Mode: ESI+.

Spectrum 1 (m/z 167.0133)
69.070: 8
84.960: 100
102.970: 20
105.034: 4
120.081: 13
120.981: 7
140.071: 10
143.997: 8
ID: Probably not a sample metabolite as such: calcium adduct ion, CaC5H7N2O2+. Confidence 0.86. Observed at 0.9 min.

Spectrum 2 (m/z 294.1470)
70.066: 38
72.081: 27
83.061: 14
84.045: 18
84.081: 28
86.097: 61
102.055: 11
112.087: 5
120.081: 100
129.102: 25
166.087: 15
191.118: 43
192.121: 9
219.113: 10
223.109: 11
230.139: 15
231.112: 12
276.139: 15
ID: Tentative composition C14H20N3O4+. This scan alone may not settle the call. Confidence 0.60. Observed at 0.9 min.
Fragment ions: 231.112 C13H15N2O2+ | 223.109 C11H15N2O3+ | 219.113 C12H15N2O2+ | 191.118 C11H15N2O+ | 166.087 C9H12NO2+ | 129.102 C6H13N2O+ | 120.081 C8H10N+ | 112.087 C5H10N3+ | 102.055 C4H8NO2+ | 86.097 C5H12N+ | 84.081 C5H10N+ | 84.045 C4H6NO+ | 83.061 C4H7N2+ | 72.081 C4H10N+ | 70.066 C4H8N+
Ranked candidates for C14H19N3O4 [M+H]+: Gln-Phe, NC(=O)CCC(N)C(=O)NC(Cc1ccccc1)C(=O)O: 0.33 | something else: 0.67

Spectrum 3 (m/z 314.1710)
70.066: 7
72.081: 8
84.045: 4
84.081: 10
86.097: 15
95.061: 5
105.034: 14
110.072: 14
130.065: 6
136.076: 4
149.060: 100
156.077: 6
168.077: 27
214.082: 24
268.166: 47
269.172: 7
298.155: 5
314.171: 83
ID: Tentative composition C14H24N3O5+. Another ion of the same compound would help confirm this. Confidence 0.64. Observed at 0.9 min.
Fragment ions: 314.171 precursor | 268.166 C13H22N3O3+ | 214.082 C8H12N3O4+ | 168.077 C7H10N3O2+ | 156.077 C6H10N3O2+ | 149.060 C9H9O2+ | 136.076 C8H10NO+ | 130.065 C9H8N+ | 110.072 C5H8N3+ | 105.034 C7H5O+ | 95.061 C5H7N2+ | 86.097 C5H12N+ | 84.081 C5H10N+ | 84.045 C4H6NO+ | 72.081 C4H10N+ | 70.066 C4H8N+

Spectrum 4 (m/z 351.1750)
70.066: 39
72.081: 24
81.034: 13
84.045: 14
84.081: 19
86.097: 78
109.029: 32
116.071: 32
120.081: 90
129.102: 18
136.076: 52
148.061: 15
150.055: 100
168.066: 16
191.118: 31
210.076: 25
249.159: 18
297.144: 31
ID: Tentative composition C14H27N2O8+. Confidence 0.57. Observed at 0.9 min.
Fragment ions: 297.144 C14H21N2O5+ | 191.118 C11H15N2O+ | 168.066 C8H10NO3+ | 150.055 C8H8NO2+ | 148.061 C5H10NO4+ | 136.076 C8H10NO+ | 129.102 C6H13N2O+ | 120.081 C8H10N+ | 116.071 C5H10NO2+ | 109.029 C6H5O2+ | 86.097 C5H12N+ | 84.081 C5H10N+ | 84.045 C4H6NO+ | 81.034 C5H5O+ | 72.081 C4H10N+ | 70.066 C4H8N+

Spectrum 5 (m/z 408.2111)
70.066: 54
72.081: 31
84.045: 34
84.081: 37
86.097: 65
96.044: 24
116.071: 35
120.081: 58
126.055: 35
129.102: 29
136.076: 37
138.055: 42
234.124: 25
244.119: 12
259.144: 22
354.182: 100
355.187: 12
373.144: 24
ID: Small ions: 120.081 C8H10N+, 116.071 C5H10NO2+, 86.097 C5H12N+, 84.081 C5H10N+, 84.045 C4H6NO+, 72.081 C4H10N+, 70.066 C4H8N+. Possible markers: 120.081 (phenylalanine immonium), 86.097 (leucine or isoleucine immonium), 84.081 (lysine or pipecolate immonium). Observed at 1.0 min.

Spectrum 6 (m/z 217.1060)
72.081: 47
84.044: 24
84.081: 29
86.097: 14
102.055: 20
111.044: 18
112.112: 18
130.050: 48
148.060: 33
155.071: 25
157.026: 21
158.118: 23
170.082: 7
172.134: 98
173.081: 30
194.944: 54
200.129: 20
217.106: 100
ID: Small ions: 112.112 C7H14N+, 86.097 C5H12N+, 84.081 C5H10N+, 84.044 C4H6NO+, 72.081 C4H10N+. Possible markers: 84.081 (lysine or pipecolate immonium), 84.044 (glutamate or glutamine fragment). Observed at 0.9 min.

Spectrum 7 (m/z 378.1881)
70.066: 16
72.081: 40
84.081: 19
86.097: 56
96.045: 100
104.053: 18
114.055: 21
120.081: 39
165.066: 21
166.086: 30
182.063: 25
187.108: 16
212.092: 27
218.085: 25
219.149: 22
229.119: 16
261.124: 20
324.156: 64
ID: Losses from the precursor: 3 H2O to 324.156. Small ions: 120.081 C8H10N+, 114.055 C5H8NO2+, 86.097 C5H12N+, 84.081 C5H10N+, 72.081 C4H10N+, 70.066 C4H8N+. Possible markers: 120.081 (phenylalanine immonium), 86.097 (leucine or isoleucine immonium), 84.081 (lysine or pipecolate immonium). Observed at 0.9 min.

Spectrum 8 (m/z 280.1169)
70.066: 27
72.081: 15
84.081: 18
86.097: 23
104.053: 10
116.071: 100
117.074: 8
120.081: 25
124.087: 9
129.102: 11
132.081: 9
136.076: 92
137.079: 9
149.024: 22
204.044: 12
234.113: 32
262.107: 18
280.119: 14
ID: Tentative composition C14H18NO5+. This scan alone may not settle the call. Confidence 0.86. Observed at 0.8 min.
Fragment ions: 280.119 precursor | 262.107 C14H16NO4+ | 234.113 C13H16NO3+ | 149.024 C8H5O3+ | 136.076 C8H10NO+ | 132.081 C9H10N+ | 120.081 C8H10N+ | 116.071 C5H10NO2+ | 86.097 C5H12N+ | 84.081 C5H10N+ | 72.081 C4H10N+ | 70.066 C4H8N+

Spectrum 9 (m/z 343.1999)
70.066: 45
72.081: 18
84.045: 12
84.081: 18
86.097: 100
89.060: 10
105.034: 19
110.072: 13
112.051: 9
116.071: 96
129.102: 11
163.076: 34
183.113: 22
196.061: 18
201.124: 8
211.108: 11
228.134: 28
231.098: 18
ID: Tentatively Leu-Asn-Pro, CC(C)CC(N)C(=O)NC(CC(N)=O)C(=O)N1CCCC1C(=O)O or a related isomer (C15H26N4O5, [M+H]+). Confidence 0.51. Observed at 0.8 min.
Fragment ions: 231.098 C9H15N2O5+ | 228.134 C10H18N3O3+ | 211.108 C10H15N2O3+ | 201.124 C9H17N2O3+ | 196.061 C9H10NO4+ | 183.113 C9H15N2O2+ | 163.076 C10H11O2+ | 129.102 C6H13N2O+ | 116.071 C5H10NO2+ | 112.051 C4H6N3O+ | 110.072 C5H8N3+ | 105.034 C7H5O+ | 89.060 C4H9O2+ | 86.097 C5H12N+ | 84.081 C5H10N+ | 84.045 C4H6NO+ | 72.081 C4H10N+ | 70.066 C4H8N+
Ranked candidates for C15H26N4O5 [M+H]+: Leu-Asn-Pro, CC(C)CC(N)C(=O)NC(CC(N)=O)C(=O)N1CCCC1C(=O)O: 0.12 | Ile-Asn-Pro, CCC(C)C(N)C(=O)NC(CC(N)=O)C(=O)N1CCCC1C(=O)O: 0.06 | something else: 0.82

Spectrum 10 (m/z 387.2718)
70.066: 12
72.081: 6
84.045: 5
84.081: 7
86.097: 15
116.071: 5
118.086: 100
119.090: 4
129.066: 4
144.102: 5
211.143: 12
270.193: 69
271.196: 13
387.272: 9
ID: C17H35N6O4+; most likely C17H34N6O4 as [M+H]+. No structure assigned. Confidence 0.85. Observed at 0.9 min.
Fragment ions: 387.272 precursor | 270.193 C12H24N5O2+ | 144.102 C7H14NO2+ | 129.066 C5H9N2O2+ | 118.086 C5H12NO2+ | 116.071 C5H10NO2+ | 86.097 C5H12N+ | 84.081 C5H10N+ | 84.045 C4H6NO+ | 72.081 C4H10N+ | 70.066 C4H8N+

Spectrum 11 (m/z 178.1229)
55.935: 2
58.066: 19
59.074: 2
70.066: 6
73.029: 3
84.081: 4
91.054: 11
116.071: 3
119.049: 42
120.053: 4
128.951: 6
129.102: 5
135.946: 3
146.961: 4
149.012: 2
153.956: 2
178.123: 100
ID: [M]+ of C11H16NO, probably trimethyl(phenacyl)azanium, C[N+](C)(C)CC(=O)c1ccccc1. Confidence 0.75. Observed at 0.8 min.
Fragment ions: 178.123 precursor | 119.049 C8H7O+ from *CC(=O)c1ccccc1 | 91.054 C7H7+ | 84.081 C5H10N+ | 70.066 C4H8N+ | 58.066 C3H8N+ dimethyliminium
Ranked candidates for C11H16NO [M]+: trimethyl(phenacyl)azanium, C[N+](C)(C)CC(=O)c1ccccc1: 0.75 | something else: 0.25

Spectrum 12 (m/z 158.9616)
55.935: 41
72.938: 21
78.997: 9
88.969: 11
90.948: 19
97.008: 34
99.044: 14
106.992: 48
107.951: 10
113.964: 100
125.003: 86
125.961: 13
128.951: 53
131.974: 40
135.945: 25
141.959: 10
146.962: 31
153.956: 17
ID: Reads as inorganic or metal-containing ion. Confidence 0.80. Observed at 0.9 min.

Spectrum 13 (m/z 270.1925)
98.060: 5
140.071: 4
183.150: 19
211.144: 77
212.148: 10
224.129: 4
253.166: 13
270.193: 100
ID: Tentatively cyclo(L-Leu-Arg), CC(C)CC1NC(=O)C(CCCNC(=N)N)NC1=O or a related isomer (C12H23N5O2, [M+H]+). Likely class: Carboxylic acids and derivatives. Confidence 0.51. Observed at 0.9 min.
Fragment ions: 270.193 precursor | 253.166 C12H21N4O2+ | 211.144 C11H19N2O2+ | 183.150 C10H19N2O+ | 140.071 C7H10NO2+ | 98.060 C5H8NO+
Ranked candidates for C12H23N5O2 [M+H]+: cyclo(L-Leu-Arg), CC(C)CC1NC(=O)C(CCCNC(=N)N)NC1=O: 0.36 | CCC(C)C1NC(=O)C(CCCNC(=N)N)NC1=O (in silico): 0.08 | something else: 0.56

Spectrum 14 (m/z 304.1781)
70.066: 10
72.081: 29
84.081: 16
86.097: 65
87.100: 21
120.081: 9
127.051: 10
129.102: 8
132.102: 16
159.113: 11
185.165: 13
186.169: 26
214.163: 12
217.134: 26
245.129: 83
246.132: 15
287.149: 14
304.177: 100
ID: C15H22N5O2+; most likely C15H21N5O2 as [M+H]+. No structure assigned. Confidence 0.82. Observed at 0.9 min.
Fragment ions: 304.177 precursor | 287.149 C15H19N4O2+ | 245.129 C14H17N2O2+ | 217.134 C13H17N2O+ | 159.113 C7H15N2O2+ | 132.102 C6H14NO2+ | 129.102 C6H13N2O+ | 127.051 C5H7N2O2+ | 120.081 C8H10N+ | 86.097 C5H12N+ | 84.081 C5H10N+ | 72.081 C4H10N+ | 70.066 C4H8N+
Ranked candidates for C15H21N5O2 [M+H]+: N=C(N)NCCCC1NC(=O)C(Cc2ccccc2)NC1=O: 0.48 | something else: 0.52

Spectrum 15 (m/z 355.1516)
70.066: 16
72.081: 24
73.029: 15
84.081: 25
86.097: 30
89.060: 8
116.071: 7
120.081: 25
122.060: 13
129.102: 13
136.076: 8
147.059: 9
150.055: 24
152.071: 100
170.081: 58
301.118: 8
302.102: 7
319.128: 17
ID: C16H23N2O7+; most likely C16H22N2O7 as [M+H]+. No structure assigned. Confidence 0.80. Observed at 0.9 min.
Fragment ions: 319.128 C16H19N2O5+ | 302.102 C16H16NO5+ | 301.118 C16H17N2O4+ | 170.081 C8H12NO3+ | 152.071 C8H10NO2+ | 150.055 C8H8NO2+ | 136.076 C8H10NO+ | 129.102 C6H13N2O+ | 122.060 C7H8NO+ | 120.081 C8H10N+ | 116.071 C5H10NO2+ | 89.060 C4H9O2+ | 86.097 C5H12N+ | 84.081 C5H10N+ | 73.029 C3H5O2+ | 72.081 C4H10N+ | 70.066 C4H8N+

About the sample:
Source: Mus musculus
Acquired on: Q Exactive
Preparation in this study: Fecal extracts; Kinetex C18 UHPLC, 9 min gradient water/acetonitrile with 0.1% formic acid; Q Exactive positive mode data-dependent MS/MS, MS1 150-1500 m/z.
Strain: C57BL/6N
Method: C18 UHPLC, Q Exactive, positive mode
Material: feces
Study: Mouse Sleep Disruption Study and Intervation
Tags: Sleep Disruption
Accession: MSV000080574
